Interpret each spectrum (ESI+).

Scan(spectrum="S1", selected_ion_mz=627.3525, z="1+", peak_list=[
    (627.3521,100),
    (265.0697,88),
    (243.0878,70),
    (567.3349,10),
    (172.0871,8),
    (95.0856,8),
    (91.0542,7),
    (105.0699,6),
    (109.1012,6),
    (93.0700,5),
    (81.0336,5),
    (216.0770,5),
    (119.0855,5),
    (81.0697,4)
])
By mass alone: 172.0871 C10H10N3+, 119.0855 C9H11+, 109.1012 C8H13+, 105.0699 C8H9+, 95.0856 C7H11+, 93.0700 C7H9+, 91.0542 C7H7+, 81.0336 C5H5O+. Retention 621 s.

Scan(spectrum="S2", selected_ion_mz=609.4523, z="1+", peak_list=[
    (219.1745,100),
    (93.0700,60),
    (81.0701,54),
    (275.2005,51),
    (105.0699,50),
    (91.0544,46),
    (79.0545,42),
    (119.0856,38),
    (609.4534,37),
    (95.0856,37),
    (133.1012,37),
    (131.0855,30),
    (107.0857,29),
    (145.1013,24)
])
Tentative composition C39H61O5+. Retention 629 s.
Peak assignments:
79.0545 = C6H7+
81.0701 = C6H9+
91.0544 = C7H7+
93.0700 = C7H9+
95.0856 = C7H11+
105.0699 = C8H9+
107.0857 = C8H11+
119.0856 = C9H11+
131.0855 = C10H11+
145.1013 = C11H13+
219.1745 = C15H23O+
275.2005 = C18H27O2+
609.4534 = C39H61O5+ (precursor)

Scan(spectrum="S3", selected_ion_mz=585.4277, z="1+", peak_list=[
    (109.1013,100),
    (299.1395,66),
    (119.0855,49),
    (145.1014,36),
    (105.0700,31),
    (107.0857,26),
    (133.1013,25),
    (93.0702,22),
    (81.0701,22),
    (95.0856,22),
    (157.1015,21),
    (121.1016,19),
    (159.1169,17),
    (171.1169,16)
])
Tentative formulas, best first: C35H57N2O5+ (96% of fragment height). By mass alone: 171.1169 C13H15+, 159.1169 C12H15+, 157.1015 C12H13+, 145.1014 C11H13+, 119.0855 C9H11+, 109.1013 C8H13+, 107.0857 C8H11+, 105.0700 C8H9+, 95.0856 C7H11+, 93.0702 C7H9+, 81.0701 C6H9+. Retention 657 s.

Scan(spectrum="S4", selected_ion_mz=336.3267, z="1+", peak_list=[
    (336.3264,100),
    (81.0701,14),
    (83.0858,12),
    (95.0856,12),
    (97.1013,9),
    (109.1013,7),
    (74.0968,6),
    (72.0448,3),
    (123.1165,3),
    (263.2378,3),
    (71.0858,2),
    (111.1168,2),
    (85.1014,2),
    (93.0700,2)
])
A weak lead: FA 18:2 amide of isobutylamine, C22H41NO, [M+H]+. Retention 631 s.
Peak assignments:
71.0858 = C5H11+
72.0448 = C3H6NO+
74.0968 = C4H12N+
81.0701 = C6H9+
83.0858 = C6H11+
85.1014 = C6H13+
93.0700 = C7H9+
95.0856 = C7H11+
97.1013 = C7H13+
109.1013 = C8H13+
111.1168 = C8H15+
263.2378 = C18H31O+
336.3264 = C22H42NO+ (precursor)

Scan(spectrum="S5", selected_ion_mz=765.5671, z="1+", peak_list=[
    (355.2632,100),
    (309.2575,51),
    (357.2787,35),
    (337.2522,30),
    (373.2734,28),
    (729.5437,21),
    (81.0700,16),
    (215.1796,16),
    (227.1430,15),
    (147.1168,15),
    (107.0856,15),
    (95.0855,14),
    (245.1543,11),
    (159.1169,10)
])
Tentative composition C48H77O7+. Retention 622 s.
Peak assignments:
81.0700 = C6H9+
95.0855 = C7H11+
107.0856 = C8H11+
147.1168 = C11H15+
159.1169 = C12H15+
215.1796 = C16H23+
227.1430 = C16H19O+
245.1543 = C16H21O2+
309.2575 = C23H33+
337.2522 = C24H33O+
355.2632 = C24H35O2+
357.2787 = C24H37O2+
373.2734 = C24H37O3+
729.5437 = C48H73O5+
Ranked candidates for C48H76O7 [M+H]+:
18% CC(CCC(=O)OC1CCC2(C)C(CCC3C2CC(O)C2(C)C(C(C)CCC(=O)O)CCC32)C1)C1CCC2C3CCC4CC(O)CCC4(C)C3CC(=O)C12C
4% CC(CCC(=O)O)C1CCC2C3C(O)CC4CC(OC(=O)CCC(C)C5CCC6C7CCC8CC(O)CCC8(C)C7CC(=O)C56C)CCC4(C)C3CCC12C (in silico)
78% other

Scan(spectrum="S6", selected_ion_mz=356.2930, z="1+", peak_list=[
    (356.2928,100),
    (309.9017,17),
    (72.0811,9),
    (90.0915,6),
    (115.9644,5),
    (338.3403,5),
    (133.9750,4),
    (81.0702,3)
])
Ion formula C22H39NNaO+; adduct and structure open. Another ion of the same compound would help confirm this. Retention 605 s.

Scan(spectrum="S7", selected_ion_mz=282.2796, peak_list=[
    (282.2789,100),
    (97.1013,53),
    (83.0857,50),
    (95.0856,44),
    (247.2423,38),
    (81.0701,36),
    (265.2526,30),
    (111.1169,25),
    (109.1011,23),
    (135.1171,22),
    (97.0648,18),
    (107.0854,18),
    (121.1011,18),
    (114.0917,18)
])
A weak lead: FA 18:1 amide, C18H35NO, [M+H]+. Retention 606 s.
Peak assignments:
81.0701 = C6H9+
83.0857 = C6H11+
95.0856 = C7H11+
97.0648 = C6H9O+
97.1013 = C7H13+
107.0854 = C8H11+
109.1011 = C8H13+
111.1169 = C8H15+
114.0917 = C6H12NO+
247.2423 = C18H31+
265.2526 = C18H33O+
282.2789 = C18H36NO+ (precursor)

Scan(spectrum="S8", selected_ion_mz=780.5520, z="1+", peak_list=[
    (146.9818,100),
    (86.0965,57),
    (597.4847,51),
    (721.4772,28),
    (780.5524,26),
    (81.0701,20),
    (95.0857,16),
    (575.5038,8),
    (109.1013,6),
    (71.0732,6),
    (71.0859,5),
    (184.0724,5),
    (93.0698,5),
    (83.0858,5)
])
Ion C42H80NNaO8P+, likely [M+Na]+ of C42H80NO8P; structure open. Class: Glycerophospholipids. Retention 647 s.
Peak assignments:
71.0859 = C5H11+
81.0701 = C6H9+
83.0858 = C6H11+
86.0965 = C5H12N+
93.0698 = C7H9+
95.0857 = C7H11+
109.1013 = C8H13+
146.9818 = C2H5NaO4P+
575.5038 = C37H67O4+
721.4772 = C39H71NaO8P+
780.5524 = C42H80NNaO8P+ (precursor)

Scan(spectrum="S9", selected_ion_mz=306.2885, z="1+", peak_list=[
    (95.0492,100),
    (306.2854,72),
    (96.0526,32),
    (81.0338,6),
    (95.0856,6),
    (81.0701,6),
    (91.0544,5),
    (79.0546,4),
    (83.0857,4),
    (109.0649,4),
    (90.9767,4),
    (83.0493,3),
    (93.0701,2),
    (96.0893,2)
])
By mass alone: 95.0856 C7H11+, 95.0492 C6H7O+, 81.0701 C6H9+, 81.0338 C5H5O+. Retention 638 s.

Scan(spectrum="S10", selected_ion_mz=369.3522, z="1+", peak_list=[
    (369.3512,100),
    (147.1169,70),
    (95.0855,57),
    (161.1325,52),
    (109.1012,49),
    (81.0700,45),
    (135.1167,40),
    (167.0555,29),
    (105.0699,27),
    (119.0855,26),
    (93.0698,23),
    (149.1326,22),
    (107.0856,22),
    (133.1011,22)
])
Tentatively 5-beta-cholestan-3-beta,6-beta-diol, CC(C)CCCC(C)C1CCC2C3CC(O)C4CC(O)CCC4(C)C3CCC12C or a related isomer (C27H48O2, [M+H-2H2O]+). Class: Steroids and steroid derivatives. Retention 613 s.
Peak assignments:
81.0700 = C6H9+
93.0698 = C7H9+
95.0855 = C7H11+
105.0699 = C8H9+
107.0856 = C8H11+
109.1012 = C8H13+
119.0855 = C9H11+
147.1169 = C11H15+
149.1326 = C11H17+
161.1325 = C12H17+
369.3512 = C27H45+ (precursor)
Ranked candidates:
30% Cholesterol, CC(C)CCCC(C)C1CCC2C3CC=C4CC(O)CCC4(C)C3CCC12C as [M+H-H2O]+
5% 5-beta-cholestan-3-beta,6-beta-diol, CC(C)CCCC(C)C1CCC2C3CC(O)C4CC(O)CCC4(C)C3CCC12C as [M+H-2H2O]+
65% other

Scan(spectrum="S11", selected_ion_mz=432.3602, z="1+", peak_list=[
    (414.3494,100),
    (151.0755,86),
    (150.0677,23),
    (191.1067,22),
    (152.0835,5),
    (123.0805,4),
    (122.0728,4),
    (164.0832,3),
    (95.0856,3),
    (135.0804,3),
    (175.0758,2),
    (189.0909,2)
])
Tentative formulas, best first: C26H46N3O2+ (100% of fragment height). If right, neutral C26H45N3O2, [M+H]+. Under C26H46N3O2+: assigned ions: 414.3494 C26H44N3O+, 191.1067 C12H15O2+, 151.0755 C9H11O2+, 123.0805 C8H11O+. Neutral losses: H2O to 414.3494. Retention 620 s.

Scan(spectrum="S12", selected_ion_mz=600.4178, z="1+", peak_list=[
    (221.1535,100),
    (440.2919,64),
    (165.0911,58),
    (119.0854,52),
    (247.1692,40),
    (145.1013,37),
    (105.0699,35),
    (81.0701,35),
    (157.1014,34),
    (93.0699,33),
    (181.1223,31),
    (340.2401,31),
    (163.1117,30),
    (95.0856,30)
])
Tentative formulas, best first: C36H59NO4P+ (100% of fragment height). By mass alone: 165.0911 C10H13O2+, 163.1117 C11H15O+, 157.1014 C12H13+, 145.1013 C11H13+, 119.0854 C9H11+, 105.0699 C8H9+, 95.0856 C7H11+, 93.0699 C7H9+, 81.0701 C6H9+. Retention 611 s.

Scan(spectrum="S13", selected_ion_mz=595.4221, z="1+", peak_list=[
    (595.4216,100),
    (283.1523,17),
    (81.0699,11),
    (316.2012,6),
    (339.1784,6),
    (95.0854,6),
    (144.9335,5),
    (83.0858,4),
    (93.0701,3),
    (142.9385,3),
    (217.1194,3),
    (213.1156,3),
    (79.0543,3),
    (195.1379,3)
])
By mass alone: 95.0854 C7H11+, 93.0701 C7H9+, 83.0858 C6H11+, 81.0699 C6H9+, 79.0543 C6H7+. Retention 651 s.

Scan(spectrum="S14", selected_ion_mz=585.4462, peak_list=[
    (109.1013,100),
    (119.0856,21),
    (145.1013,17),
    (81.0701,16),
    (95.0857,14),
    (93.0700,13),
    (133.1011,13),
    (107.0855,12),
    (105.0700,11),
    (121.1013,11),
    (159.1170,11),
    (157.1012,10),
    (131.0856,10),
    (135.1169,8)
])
Tentative formulas, best first: C44H57+ (100% of fragment height). Under C44H57+: fragments: 159.1170 C12H15+, 157.1012 C12H13+, 145.1013 C11H13+, 131.0856 C10H11+, 119.0856 C9H11+, 109.1013 C8H13+, 107.0855 C8H11+, 105.0700 C8H9+, 95.0857 C7H11+, 93.0700 C7H9+, 81.0701 C6H9+. Retention 620 s.

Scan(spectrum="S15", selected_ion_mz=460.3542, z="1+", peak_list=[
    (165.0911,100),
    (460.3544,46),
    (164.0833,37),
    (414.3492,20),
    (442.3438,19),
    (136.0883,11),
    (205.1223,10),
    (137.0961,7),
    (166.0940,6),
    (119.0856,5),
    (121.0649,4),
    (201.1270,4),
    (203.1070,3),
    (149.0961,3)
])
Tentative formulas, best first: C27H46N3O3+ (93% of fragment height); C25H51NO4P+ (93% of fragment height). If right, neutral C27H45N3O3, [M+H]+. Under C27H46N3O3+: peaks explained: 442.3438 C27H44N3O2+, 414.3492 C26H44N3O+, 205.1223 C13H17O2+, 165.0911 C10H13O2+, 137.0961 C9H13O+, 121.0649 C8H9O+, 119.0856 C9H11+. Neutral losses: H2O to 442.3438, CH2O2 to 414.3492. Retention 612 s.

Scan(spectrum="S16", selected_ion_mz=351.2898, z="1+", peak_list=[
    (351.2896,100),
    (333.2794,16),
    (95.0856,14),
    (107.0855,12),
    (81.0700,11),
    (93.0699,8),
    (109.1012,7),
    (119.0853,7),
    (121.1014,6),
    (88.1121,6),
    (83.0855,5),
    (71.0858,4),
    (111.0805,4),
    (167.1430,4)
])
Tentatively 3,4-Dimethyl-5-pentyl-2-furanundecanoic acid, CCCCCc1oc(CCCCCCCCCCC(=O)O)c(C)c1C or a related isomer (C22H38O3, [M+H]+). Retention 624 s.
Peak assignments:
71.0858 = C5H11+
81.0700 = C6H9+
83.0855 = C6H11+
93.0699 = C7H9+
95.0856 = C7H11+
107.0855 = C8H11+
109.1012 = C8H13+
111.0805 = C7H11O+
119.0853 = C9H11+
167.1430 = C11H19O+
333.2794 = C22H37O2+
351.2896 = C22H39O3+ (precursor)
Ranked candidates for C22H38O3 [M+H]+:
36% 3,4-Dimethyl-5-pentyl-2-furanundecanoic acid, CCCCCc1oc(CCCCCCCCCCC(=O)O)c(C)c1C
64% other

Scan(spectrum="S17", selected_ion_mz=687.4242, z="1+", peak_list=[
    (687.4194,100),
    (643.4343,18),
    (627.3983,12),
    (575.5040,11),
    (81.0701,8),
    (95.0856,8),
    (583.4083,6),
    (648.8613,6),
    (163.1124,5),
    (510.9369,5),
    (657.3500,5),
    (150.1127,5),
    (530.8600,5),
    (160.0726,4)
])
Neutral losses: CO2 to 643.4343. By mass alone: 150.1127 C6H16NO3+, 95.0856 C7H11+, 81.0701 C6H9+. Retention 652 s.

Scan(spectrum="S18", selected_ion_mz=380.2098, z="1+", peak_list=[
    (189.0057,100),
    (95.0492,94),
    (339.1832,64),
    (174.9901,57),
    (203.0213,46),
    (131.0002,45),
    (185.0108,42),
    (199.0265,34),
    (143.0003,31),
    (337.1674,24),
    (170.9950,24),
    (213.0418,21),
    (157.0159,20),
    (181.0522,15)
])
Likely metal adduct ion. Retention 611 s.

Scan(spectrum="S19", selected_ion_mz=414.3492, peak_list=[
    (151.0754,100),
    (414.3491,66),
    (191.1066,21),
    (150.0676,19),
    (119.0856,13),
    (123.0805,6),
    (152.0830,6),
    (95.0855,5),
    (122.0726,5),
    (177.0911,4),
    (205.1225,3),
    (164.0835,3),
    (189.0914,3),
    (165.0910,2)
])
By mass alone: 151.0754 C9H11O2+, 123.0805 C8H11O+, 119.0856 C9H11+, 95.0855 C7H11+. Retention 619 s.

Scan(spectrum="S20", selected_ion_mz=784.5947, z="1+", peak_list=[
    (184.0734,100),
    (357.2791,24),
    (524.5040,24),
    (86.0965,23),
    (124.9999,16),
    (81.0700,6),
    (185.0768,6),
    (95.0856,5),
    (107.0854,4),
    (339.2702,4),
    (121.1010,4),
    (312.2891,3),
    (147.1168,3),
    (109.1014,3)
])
By mass alone: 95.0856 C7H11+, 86.0965 C5H12N+, 81.0700 C6H9+. Retention 644 s.

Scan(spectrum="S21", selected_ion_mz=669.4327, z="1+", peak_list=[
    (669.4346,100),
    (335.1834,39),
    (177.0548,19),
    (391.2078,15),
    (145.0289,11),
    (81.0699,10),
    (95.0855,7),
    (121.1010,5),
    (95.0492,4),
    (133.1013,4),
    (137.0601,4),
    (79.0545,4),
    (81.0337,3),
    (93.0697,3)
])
Tentative composition C38H62NaO8+. Another ion of the same compound would help confirm this. Retention 631 s.
Peak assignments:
79.0545 = C6H7+
81.0337 = C5H5O+
81.0699 = C6H9+
93.0697 = C7H9+
95.0492 = C6H7O+
95.0855 = C7H11+
137.0601 = C8H9O2+
145.0289 = C9H5O2+
177.0548 = C10H9O3+
335.1834 = C17H28NaO5+
669.4346 = C38H62NaO8+ (precursor)

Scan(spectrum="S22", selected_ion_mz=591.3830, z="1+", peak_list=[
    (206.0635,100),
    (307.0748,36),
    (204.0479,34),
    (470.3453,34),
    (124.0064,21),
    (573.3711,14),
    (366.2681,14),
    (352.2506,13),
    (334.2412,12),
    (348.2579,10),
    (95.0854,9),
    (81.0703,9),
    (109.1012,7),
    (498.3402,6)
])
Tentative formulas, best first: C33H55N2O5S+ (100% of fragment height). Neutral losses: H2O to 573.3711. By mass alone: 109.1012 C8H13+, 95.0854 C7H11+, 81.0703 C6H9+. Retention 641 s.

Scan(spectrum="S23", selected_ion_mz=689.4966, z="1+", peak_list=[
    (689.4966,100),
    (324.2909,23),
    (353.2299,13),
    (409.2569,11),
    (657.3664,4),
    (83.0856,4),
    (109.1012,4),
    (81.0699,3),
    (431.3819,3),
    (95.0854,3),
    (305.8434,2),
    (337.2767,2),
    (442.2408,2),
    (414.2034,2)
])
Ion C39H70NaO8+, likely [M+Na]+ of C39H70O8; structure open. A better scan would help confirm this. Retention 612 s.
Peak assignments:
81.0699 = C6H9+
83.0856 = C6H11+
95.0854 = C7H11+
109.1012 = C8H13+
353.2299 = C18H34NaO5+
409.2569 = C21H38NaO6+
689.4966 = C39H70NaO8+ (precursor)

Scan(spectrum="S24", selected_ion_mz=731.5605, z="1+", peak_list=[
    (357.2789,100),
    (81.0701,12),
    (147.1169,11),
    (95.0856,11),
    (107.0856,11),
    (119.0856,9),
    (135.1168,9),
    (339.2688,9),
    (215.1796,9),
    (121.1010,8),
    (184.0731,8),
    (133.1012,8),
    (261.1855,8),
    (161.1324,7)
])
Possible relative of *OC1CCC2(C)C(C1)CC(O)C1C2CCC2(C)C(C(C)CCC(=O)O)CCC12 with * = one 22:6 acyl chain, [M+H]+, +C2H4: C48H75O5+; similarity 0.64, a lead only. Tentative formulas, best first: C48H75O5+ (89% of fragment height). By mass alone: 161.1324 C12H17+, 147.1169 C11H15+, 119.0856 C9H11+, 107.0856 C8H11+, 95.0856 C7H11+, 81.0701 C6H9+. Retention 622 s.

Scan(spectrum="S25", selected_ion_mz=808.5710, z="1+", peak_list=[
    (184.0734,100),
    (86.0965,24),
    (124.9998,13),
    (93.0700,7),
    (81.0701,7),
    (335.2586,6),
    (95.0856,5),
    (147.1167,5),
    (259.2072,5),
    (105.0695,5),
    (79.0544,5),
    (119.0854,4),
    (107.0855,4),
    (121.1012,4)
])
Tentatively CCCCCCCCCCCCCCCC(=O)OCC(COP(=O)([O-])OCC[N+](C)(C)C)OC(=O)CCCCCCCC1OOC(CCCCCCCC)O1 or a related isomer (C42H82NO11P, [M+H]+). Class: Glycerophospholipids. Retention 613 s.
Peak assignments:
79.0544 = C6H7+
81.0701 = C6H9+
86.0965 = C5H12N+
93.0700 = C7H9+
95.0856 = C7H11+
105.0695 = C8H9+
107.0855 = C8H11+
119.0854 = C9H11+
124.9998 = C2H6O4P+
147.1167 = C11H15+
184.0734 = C5H15NO4P+
335.2586 = C21H35O3+

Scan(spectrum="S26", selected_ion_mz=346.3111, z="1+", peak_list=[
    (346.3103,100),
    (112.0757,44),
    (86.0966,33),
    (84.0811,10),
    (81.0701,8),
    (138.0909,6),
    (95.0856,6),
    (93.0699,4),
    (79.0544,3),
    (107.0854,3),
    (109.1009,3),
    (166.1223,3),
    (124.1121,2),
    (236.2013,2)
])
Ion C23H40NO+, likely [M+H]+ of C23H39NO; structure open. Class: Piperidines. Retention 626 s.
Peak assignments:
79.0544 = C6H7+
81.0701 = C6H9+
84.0811 = C5H10N+
86.0966 = C5H12N+
93.0699 = C7H9+
95.0856 = C7H11+
107.0854 = C8H11+
109.1009 = C8H13+
112.0757 = C6H10NO+
124.1121 = C8H14N+
138.0909 = C8H12NO+
166.1223 = C10H16NO+
236.2013 = C15H26NO+
346.3103 = C23H40NO+ (precursor)

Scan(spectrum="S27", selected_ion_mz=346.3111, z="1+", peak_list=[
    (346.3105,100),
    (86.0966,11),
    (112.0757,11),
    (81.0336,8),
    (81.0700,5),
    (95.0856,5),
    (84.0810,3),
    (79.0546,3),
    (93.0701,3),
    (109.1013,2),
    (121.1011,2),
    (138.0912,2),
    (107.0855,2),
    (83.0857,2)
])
Ion C23H40NO+, likely [M+H]+ of C23H39NO; structure open. Class: Piperidines. Retention 656 s.
Peak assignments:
79.0546 = C6H7+
81.0336 = C5H5O+
81.0700 = C6H9+
83.0857 = C6H11+
84.0810 = C5H10N+
86.0966 = C5H12N+
93.0701 = C7H9+
95.0856 = C7H11+
107.0855 = C8H11+
109.1013 = C8H13+
112.0757 = C6H10NO+
138.0912 = C8H12NO+
346.3105 = C23H40NO+ (precursor)

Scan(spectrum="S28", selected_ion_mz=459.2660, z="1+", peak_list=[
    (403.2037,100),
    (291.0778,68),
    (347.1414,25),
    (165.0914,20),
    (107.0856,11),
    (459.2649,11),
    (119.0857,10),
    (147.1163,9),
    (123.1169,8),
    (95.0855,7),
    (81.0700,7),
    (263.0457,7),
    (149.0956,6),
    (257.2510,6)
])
Tentative composition C27H40O4P+. Retention 624 s.
Peak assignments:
81.0700 = C6H9+
95.0855 = C7H11+
107.0856 = C8H11+
119.0857 = C9H11+
147.1163 = C11H15+
149.0956 = C10H13O+
291.0778 = C15H16O4P+
347.1414 = C19H24O4P+
403.2037 = C23H32O4P+
459.2649 = C27H40O4P+ (precursor)

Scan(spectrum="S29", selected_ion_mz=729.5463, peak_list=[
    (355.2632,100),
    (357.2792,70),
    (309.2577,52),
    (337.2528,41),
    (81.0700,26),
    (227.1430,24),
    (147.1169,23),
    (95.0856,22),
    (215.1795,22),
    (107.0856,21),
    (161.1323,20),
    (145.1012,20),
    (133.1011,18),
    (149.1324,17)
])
Tentative formulas, best first: C48H73O5+ (100% of fragment height). If right, neutral C48H72O5, [M+H]+. Under C48H73O5+: peaks explained: 357.2792 C24H37O2+, 355.2632 C24H35O2+, 337.2528 C24H33O+, 309.2577 C23H33+, 227.1430 C16H19O+, 215.1795 C16H23+, 161.1323 C12H17+, 149.1324 C11H17+, 147.1169 C11H15+, 145.1012 C11H13+, 107.0856 C8H11+, 95.0856 C7H11+, 81.0700 C6H9+. Retention 621 s.

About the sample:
Organisms in the study include: Homo sapiens, Solanum lycopersicum
Instrument: Q Exactive
Study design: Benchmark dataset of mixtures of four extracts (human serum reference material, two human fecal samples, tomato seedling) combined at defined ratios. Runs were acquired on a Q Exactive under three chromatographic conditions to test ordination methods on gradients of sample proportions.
Material: mixture of extracts
Extract: 70/30 methanol/water, SPE
Group: mixture percent fecal 1_fecal 2_tomato_serum: 40_20_20_20
Method: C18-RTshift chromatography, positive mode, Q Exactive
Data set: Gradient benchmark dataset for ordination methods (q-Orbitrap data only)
Keywords: non-targeted LC-MS/MS, metabolomics, Benchmarking dataset, Gradient benchmarking dataset
